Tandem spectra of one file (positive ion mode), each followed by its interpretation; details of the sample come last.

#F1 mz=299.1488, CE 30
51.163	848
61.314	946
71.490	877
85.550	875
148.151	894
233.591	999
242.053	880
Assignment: Tentative composition C15H23O6+. Another ion of the same compound would help confirm this. Some main peaks are unassigned, so the spectrum may be mixed. The spectrum may be mixed. Eluted at 837 s.

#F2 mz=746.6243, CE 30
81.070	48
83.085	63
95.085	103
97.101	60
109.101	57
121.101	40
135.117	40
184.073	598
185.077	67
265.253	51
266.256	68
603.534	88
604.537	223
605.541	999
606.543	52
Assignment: Small ions: 109.101 C8H13+, 97.101 C7H13+, 95.085 C7H11+, 83.085 C6H11+. The spectrum may be mixed. Eluted at 836 s.

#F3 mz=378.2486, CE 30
55.054	741	C4H7+
57.033	999	C3H5O+
97.064	996	C6H9O+
99.044	677	C5H7O2+
169.178	509
Assignment: Tentative composition C18H36NO7+. The spectrum may be mixed. Eluted at 838 s.

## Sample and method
MS platform: Thermo Orbitrap ID-X Tribrid
Run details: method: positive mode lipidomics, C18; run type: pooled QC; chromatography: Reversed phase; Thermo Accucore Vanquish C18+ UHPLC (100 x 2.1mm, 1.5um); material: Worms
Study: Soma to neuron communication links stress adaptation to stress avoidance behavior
